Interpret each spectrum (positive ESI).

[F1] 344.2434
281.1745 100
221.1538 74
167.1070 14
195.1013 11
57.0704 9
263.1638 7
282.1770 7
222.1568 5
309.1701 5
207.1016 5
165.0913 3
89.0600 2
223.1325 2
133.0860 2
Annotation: C18H34NO5+; most likely C18H30O5 as [M+NH4]+. No structure assigned. tR 211 s.
Assigned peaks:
- 281.1745 = C16H25O4+
- 263.1638 = C16H23O3+
- 167.1070 = C10H15O2+
- 57.0704 = C4H9+

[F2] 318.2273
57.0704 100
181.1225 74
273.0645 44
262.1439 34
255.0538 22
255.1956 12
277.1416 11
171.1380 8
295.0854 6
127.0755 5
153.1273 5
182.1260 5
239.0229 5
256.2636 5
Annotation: Ion formula probably C16H32NO5+. A better scan would help confirm this. Some main peaks are unassigned, so the spectrum may be mixed. tR 213 s.

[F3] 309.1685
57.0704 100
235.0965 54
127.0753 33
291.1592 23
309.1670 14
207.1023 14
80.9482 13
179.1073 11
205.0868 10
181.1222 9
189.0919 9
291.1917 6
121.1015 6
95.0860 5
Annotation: C17H25O5+; most likely C17H24O5 as [M+H]+. No structure assigned. A better scan would help confirm this. tR 214 s.
Assigned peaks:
- 309.1670 = C17H25O5+ (precursor)
- 291.1592 = C17H23O4+
- 235.0965 = C13H15O4+
- 207.1023 = C12H15O3+
- 205.0868 = C12H13O3+
- 189.0919 = C12H13O2+
- 181.1222 = C11H17O2+
- 179.1073 = C11H15O2+
- 127.0753 = C7H11O2+
- 121.1015 = C9H13+
- 95.0860 = C7H11+
- 57.0704 = C4H9+

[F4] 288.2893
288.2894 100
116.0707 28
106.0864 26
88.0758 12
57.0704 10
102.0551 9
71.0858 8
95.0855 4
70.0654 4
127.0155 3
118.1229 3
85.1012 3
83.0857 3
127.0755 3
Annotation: The ion is C17H38NO2+. tR 214 s.
Assigned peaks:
- 288.2894 = C17H38NO2+ (precursor)
- 95.0855 = C7H11+
- 85.1012 = C6H13+
- 83.0857 = C6H11+
- 71.0858 = C5H11+
- 57.0704 = C4H9+

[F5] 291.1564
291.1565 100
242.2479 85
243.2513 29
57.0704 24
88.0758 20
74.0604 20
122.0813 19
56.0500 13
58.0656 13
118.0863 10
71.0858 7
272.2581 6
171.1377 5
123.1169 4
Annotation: The ion is C15H24NaO4+. Another ion of the same compound would help confirm this. tR 211 s.

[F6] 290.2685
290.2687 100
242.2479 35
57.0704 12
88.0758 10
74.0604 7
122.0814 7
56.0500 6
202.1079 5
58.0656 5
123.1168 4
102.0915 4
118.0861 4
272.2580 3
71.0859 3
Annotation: C16H36NO3+; most likely C16H35NO3 as [M+H]+. No structure assigned. tR 213 s.
Assigned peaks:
- 290.2687 = C16H36NO3+ (precursor)
- 272.2580 = C16H34NO2+
- 242.2479 = C15H32NO+
- 123.1168 = C9H15+
- 122.0814 = C4H12NO3+
- 118.0861 = C5H12NO2+
- 102.0915 = C5H12NO+
- 88.0758 = C4H10NO+
- 74.0604 = C3H8NO+
- 71.0859 = C5H11+
- 58.0656 = C3H8N+
- 57.0704 = C4H9+
- 56.0500 = C3H6N+
Ranked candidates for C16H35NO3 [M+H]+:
- N,N-bis(2-hydroxyethyl)dodecan-1-amine oxide, CCCCCCCCCCCC[N+]([O-])(CCO)CCO, p=0.49
- something else, p=0.51

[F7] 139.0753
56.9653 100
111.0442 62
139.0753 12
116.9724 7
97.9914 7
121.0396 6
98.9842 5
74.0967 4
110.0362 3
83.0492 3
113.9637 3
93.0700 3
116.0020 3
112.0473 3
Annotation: The ion is C8H11O2+. May be an in-source fragment. Some main peaks are unassigned, so the spectrum may be mixed. tR 213 s.

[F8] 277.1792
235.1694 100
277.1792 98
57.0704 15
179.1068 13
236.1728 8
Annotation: [M+H]+ of C17H24O3; a weak lead is (2,6-ditert-butyl-4-formylphenyl) acetate, CC(=O)Oc1c(C(C)(C)C)cc(C=O)cc1C(C)(C)C or something close to it. tR 214 s.
Assigned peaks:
- 277.1792 = C17H25O3+ (precursor)
- 235.1694 = C15H23O2+
- 179.1068 = C11H15O2+
- 57.0704 = C4H9+
Ranked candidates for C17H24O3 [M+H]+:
- (2,6-ditert-butyl-4-formylphenyl) acetate, CC(=O)Oc1c(C(C)(C)C)cc(C=O)cc1C(C)(C)C, p=0.21
- (2,4-ditert-butyl-6-formylphenyl) acetate, CC(=O)Oc1c(C=O)cc(C(C)(C)C)cc1C(C)(C)C, p=0.05
- (3,6-ditert-butyl-2-formylphenyl) acetate, CC(=O)Oc1c(C(C)(C)C)ccc(C(C)(C)C)c1C=O, p=0.03
- CC(=O)OC=C1C=C(C(C)(C)C)C(=O)C(C(C)(C)C)=C1, p=0.03
- something else, p=0.68

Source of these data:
Source given for the study: environmental samples
Instrument: Q Exactive
Study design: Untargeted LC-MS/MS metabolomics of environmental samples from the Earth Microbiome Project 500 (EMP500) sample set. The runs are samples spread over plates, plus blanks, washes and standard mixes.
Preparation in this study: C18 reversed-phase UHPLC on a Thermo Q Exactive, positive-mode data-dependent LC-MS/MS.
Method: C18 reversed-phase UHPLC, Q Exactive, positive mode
Data set: EMP 500 Metabolomics
MassIVE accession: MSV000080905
